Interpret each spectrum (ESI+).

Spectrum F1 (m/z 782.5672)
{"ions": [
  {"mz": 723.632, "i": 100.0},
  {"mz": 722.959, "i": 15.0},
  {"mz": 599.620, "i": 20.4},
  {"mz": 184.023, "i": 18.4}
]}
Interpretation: Tentative composition C44H81NO8P+. Much of the strong signal is not assigned to this ion. RT = 3428 s

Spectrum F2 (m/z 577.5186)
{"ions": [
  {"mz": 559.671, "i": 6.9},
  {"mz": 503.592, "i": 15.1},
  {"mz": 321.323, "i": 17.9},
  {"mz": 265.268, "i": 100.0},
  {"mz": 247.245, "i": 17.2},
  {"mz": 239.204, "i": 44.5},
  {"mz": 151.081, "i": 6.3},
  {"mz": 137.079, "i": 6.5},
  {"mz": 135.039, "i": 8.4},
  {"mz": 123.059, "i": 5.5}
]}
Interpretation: Composition C37H69O4+; not identified further. This scan alone may not settle the call. RT = 3419 s

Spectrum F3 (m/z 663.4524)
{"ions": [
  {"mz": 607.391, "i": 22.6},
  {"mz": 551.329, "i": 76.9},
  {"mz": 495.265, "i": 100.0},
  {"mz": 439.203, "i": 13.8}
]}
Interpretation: Likely Tris(2,4-di-tert-butylphenyl)phosphate, CC(C)(C)c1ccc(OP(=O)(Oc2ccc(C(C)(C)C)cc2C(C)(C)C)Oc2ccc(C(C)(C)C)cc2C(C)(C)C)c(C(C)(C)C)c1 (C42H63O4P, [M+H]+). RT = 3551 s.
Possible structures for C42H63O4P [M+H]+ (probability): 80% Tris(2,4-di-tert-butylphenyl)phosphate, CC(C)(C)c1ccc(OP(=O)(Oc2ccc(C(C)(C)C)cc2C(C)(C)C)Oc2ccc(C(C)(C)C)cc2C(C)(C)C)c(C(C)(C)C)c1 | 4% tris(3,5-ditert-butylphenyl) phosphate, CC(C)(C)c1cc(OP(=O)(Oc2cc(C(C)(C)C)cc(C(C)(C)C)c2)Oc2cc(C(C)(C)C)cc(C(C)(C)C)c2)cc(C(C)(C)C)c1 | 16% not listed
Fragment ions: 439.203 C26H32O4P+ | 495.265 C30H40O4P+ loss of C12H24 | 551.329 C34H48O4P+ loss of C8H16 | 607.391 C38H56O4P+ loss of C4H8

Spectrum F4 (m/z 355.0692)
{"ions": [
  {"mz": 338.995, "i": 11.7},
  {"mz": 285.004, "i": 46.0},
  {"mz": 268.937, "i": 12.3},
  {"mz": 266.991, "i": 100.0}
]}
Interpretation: Reads as siloxane background ion. This scan alone may not settle the call. RT = 3546 s

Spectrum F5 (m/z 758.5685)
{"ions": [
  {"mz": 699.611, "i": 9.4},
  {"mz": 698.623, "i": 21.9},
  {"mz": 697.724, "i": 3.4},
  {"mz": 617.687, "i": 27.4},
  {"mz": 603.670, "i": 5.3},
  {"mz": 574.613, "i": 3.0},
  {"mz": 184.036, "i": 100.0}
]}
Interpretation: Probably PC 34:2, C42H80NO8P, as [M+H]+. This scan alone may not settle the call. RT = 3502 s.
Fragment ions: 184.036 C4H11NO5P+

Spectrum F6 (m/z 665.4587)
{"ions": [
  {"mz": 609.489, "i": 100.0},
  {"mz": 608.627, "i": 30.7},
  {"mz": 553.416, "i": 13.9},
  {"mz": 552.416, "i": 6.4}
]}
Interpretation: Composition C42H64O4P+; not identified further. What was isolated is the M+2 isotope of that ion. RT = 3553 s

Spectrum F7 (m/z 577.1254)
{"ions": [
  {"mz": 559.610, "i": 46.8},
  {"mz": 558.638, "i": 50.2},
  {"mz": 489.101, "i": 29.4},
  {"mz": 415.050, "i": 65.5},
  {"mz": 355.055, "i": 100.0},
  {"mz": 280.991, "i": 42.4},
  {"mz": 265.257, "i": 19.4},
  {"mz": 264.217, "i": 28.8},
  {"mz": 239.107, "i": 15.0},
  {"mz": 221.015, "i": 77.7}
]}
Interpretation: Reads as siloxane background ion. This scan alone may not settle the call. RT = 3547 s

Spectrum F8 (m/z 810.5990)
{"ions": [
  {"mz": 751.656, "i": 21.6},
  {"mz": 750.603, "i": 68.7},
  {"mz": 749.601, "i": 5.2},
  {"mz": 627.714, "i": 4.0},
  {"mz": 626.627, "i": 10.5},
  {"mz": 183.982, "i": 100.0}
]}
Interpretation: Tentative composition C46H85NO8P+. Much of the strong signal is not assigned to this ion. RT = 3497 s

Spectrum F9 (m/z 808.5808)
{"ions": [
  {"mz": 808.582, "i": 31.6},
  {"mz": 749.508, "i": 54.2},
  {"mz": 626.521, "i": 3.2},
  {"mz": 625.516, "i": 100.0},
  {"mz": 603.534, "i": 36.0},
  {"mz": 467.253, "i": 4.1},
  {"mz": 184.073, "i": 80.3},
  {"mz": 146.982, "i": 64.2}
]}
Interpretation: A weak lead: PC 36:2, C44H84NO8P, [M+Na]+. This scan alone may not settle the call. RT = 3547 s.
Fragment ions: 146.982 C2H5NaO4P+ | 467.253 C23H41NaO6P+ | 749.508 C41H75NaO8P+ loss of C3H9N | 808.582 C44H84NNaO8P+ (precursor)

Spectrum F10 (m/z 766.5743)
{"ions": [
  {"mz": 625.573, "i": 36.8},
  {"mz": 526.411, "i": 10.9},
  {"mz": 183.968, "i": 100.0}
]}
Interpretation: Tentative composition C44H81NO7P+. Much of the strong signal is not assigned to this ion. RT = 3411 s

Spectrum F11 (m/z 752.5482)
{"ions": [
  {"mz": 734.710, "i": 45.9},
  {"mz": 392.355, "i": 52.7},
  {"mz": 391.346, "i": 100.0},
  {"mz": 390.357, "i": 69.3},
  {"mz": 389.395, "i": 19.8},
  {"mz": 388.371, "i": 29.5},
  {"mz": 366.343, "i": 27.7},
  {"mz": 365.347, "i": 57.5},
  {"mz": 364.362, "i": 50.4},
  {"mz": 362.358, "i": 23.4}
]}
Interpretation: Tentative composition C43H77NO7P+. What was isolated is the M+2 isotope of that ion. RT = 3393 s

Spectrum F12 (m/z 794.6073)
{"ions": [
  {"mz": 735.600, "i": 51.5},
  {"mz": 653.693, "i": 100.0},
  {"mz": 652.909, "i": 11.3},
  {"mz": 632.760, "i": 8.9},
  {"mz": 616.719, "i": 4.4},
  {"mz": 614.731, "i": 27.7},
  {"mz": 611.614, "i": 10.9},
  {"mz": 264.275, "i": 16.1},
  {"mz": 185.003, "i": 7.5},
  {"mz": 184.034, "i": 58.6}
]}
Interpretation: Composition C46H85NO7P+; not identified further. This scan alone may not settle the call. Much of the strong signal is not assigned to this ion. RT = 3420 s

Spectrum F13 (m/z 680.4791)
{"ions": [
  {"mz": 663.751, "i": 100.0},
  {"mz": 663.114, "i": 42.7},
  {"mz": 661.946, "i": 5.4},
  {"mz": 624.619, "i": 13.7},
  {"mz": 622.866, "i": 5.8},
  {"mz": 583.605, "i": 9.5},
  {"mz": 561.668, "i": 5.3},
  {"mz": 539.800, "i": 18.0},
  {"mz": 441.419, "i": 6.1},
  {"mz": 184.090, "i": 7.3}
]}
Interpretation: Composition C42H67NO4P+; not identified further. Another ion of the same compound would help confirm this. Much of the strong signal is not assigned to this ion. RT = 3552 s

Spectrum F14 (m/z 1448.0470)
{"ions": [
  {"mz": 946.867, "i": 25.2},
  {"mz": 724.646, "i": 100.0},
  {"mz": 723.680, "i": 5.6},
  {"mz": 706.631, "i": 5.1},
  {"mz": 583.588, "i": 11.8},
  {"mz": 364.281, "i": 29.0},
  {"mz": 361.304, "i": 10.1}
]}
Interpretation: Tentative composition C82H149N2O14P2+. Another ion of the same compound would help confirm this. Much of the strong signal is not assigned to this ion. RT = 3380 s

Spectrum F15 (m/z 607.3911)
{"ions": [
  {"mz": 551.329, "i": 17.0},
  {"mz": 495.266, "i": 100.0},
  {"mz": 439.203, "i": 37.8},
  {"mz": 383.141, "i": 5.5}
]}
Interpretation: Likely formula C38H55O4P ([M+H]+, ion C38H56O4P+). RT = 3555 s.
Possible structures for C38H55O4P [M+H]+ (probability): 16% CC(C)(C)c1ccc(OP(=O)(Oc2ccc(C(C)(C)C)cc2C(C)(C)C)Oc2ccc(C(C)(C)C)cc2C(C)(C)C)cc1 (in silico) | 4% (2-tert-butylphenyl) bis(2,4-ditert-butylphenyl) phosphate, CC(C)(C)c1ccc(OP(=O)(Oc2ccccc2C(C)(C)C)Oc2ccc(C(C)(C)C)cc2C(C)(C)C)c(C(C)(C)C)c1 | 80% not listed
Fragment ions: 383.141 C22H24O4P+ | 439.203 C26H32O4P+ loss of C12H24 | 495.266 C30H40O4P+ loss of C8H16 | 551.329 C34H48O4P+ loss of C4H8

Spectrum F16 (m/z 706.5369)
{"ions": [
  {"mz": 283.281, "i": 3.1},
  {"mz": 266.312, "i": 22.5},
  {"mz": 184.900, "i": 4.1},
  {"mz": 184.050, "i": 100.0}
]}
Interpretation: Tentative composition C38H77NO8P+. Likely class: Glycerophospholipids. RT = 3392 s

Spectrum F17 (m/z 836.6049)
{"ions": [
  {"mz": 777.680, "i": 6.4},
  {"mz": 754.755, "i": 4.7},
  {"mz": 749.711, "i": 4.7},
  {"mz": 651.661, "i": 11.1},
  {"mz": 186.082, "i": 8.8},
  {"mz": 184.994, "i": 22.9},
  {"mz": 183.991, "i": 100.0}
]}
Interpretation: Tentative composition C48H85NO8P+. What was isolated is the M+2 isotope of that ion. RT = 3402 s

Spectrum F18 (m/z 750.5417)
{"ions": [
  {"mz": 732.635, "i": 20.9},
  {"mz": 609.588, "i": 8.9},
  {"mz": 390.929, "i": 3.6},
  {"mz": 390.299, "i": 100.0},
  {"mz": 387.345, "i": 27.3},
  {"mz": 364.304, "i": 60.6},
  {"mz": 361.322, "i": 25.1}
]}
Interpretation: Composition C43H77NO7P+; not identified further. This scan alone may not settle the call. RT = 3396 s.
Fragment ions: 387.345 C23H47O4+ | 390.299 C24H40NO3+

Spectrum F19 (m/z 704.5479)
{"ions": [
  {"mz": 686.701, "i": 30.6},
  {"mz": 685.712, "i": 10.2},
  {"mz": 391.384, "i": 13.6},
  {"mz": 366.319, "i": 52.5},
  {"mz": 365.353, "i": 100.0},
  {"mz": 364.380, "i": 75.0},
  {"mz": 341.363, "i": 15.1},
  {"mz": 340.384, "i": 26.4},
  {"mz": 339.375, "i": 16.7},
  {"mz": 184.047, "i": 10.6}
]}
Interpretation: Tentative composition C39H77NO7P+. What was isolated is the M+2 isotope of that ion. RT = 3528 s

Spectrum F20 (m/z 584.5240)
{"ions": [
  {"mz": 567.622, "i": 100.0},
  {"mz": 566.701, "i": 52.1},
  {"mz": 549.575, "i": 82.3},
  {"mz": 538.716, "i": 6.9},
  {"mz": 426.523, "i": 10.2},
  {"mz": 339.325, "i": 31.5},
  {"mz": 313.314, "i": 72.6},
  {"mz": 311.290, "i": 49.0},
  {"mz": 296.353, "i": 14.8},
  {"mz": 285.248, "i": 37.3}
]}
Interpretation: Tentative composition C35H70NO5+. Much of the strong signal is not assigned to this ion. RT = 3541 s

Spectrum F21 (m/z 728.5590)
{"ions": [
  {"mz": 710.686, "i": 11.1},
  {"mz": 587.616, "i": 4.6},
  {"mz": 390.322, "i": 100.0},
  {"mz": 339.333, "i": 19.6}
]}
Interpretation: Composition C41H79NO7P+; not identified further. This scan alone may not settle the call. RT = 3534 s

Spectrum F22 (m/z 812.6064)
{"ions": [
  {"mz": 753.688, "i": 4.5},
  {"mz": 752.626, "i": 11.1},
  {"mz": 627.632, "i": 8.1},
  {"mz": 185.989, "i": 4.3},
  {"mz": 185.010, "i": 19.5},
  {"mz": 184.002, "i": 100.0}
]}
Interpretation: Tentative composition C46H85NO8P+. What was isolated is the M+2 isotope of that ion. RT = 3467 s

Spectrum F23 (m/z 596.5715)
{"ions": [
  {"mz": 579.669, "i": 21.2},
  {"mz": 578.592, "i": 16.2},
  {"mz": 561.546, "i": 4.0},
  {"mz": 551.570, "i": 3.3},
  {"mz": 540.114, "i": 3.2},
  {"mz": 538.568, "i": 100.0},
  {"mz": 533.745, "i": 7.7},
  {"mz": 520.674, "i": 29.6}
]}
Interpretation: Reads as inorganic or metal-containing ion. RT = 3381 s

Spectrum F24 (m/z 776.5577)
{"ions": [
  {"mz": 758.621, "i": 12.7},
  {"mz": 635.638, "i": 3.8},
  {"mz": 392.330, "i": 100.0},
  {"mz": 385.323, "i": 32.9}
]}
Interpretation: Composition C45H79NO7P+; not identified further. This scan alone may not settle the call. RT = 3532 s

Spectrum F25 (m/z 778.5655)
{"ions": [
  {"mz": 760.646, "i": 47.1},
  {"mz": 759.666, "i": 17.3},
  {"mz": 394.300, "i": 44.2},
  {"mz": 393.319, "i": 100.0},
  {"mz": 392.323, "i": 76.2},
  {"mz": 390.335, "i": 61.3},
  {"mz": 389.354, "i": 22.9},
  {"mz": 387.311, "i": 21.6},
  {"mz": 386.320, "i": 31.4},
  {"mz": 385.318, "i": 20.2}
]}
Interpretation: Tentative composition C45H79NO7P+. What was isolated is the M+2 isotope of that ion. RT = 3511 s

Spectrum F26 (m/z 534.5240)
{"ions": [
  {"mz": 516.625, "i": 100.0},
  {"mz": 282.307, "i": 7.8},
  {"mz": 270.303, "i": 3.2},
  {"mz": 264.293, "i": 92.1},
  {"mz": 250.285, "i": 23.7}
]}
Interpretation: Composition C35H68NO2+; not identified further. This scan alone may not settle the call. Much of the strong signal is not assigned to this ion. RT = 3478 s

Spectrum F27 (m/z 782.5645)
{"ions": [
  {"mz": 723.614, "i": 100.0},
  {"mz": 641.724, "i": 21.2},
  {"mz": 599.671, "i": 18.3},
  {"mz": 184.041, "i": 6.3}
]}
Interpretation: Composition C42H82NNaO8P+; not identified further. This scan alone may not settle the call. Much of the strong signal is not assigned to this ion. RT = 3550 s

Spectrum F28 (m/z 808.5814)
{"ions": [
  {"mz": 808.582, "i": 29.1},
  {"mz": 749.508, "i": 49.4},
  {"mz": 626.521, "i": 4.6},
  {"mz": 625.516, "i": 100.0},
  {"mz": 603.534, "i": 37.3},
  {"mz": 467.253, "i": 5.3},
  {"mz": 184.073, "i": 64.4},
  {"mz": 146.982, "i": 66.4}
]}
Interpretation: A weak lead: PC 36:2, C44H84NO8P, [M+Na]+. This scan alone may not settle the call. RT = 3483 s.
Fragment ions: 146.982 C2H5NaO4P+ | 467.253 C23H41NaO6P+ | 749.508 C41H75NaO8P+ loss of C3H9N | 808.582 C44H84NNaO8P+ (precursor)

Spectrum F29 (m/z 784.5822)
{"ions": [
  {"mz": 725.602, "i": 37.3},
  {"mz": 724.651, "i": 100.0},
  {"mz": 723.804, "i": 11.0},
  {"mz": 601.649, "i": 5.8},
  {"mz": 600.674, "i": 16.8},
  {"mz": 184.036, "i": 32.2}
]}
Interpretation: Tentative composition C44H83NO8P+. This scan alone may not settle the call. Much of the strong signal is not assigned to this ion. RT = 3503 s

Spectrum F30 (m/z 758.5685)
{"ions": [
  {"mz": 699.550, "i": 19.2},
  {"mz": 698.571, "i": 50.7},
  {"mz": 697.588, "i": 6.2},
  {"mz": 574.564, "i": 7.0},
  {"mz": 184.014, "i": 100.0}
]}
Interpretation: Tentative composition C42H81NO8P+. This scan alone may not settle the call. RT = 3433 s

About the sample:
Species: Homo sapiens
Mass spectrometer: LTQ Orbitrap Velos
Method: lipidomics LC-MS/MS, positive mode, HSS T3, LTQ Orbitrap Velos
Material: primary lung fibroblasts
Treatment: icMERS-CoV infection
Time: 48 h
Project: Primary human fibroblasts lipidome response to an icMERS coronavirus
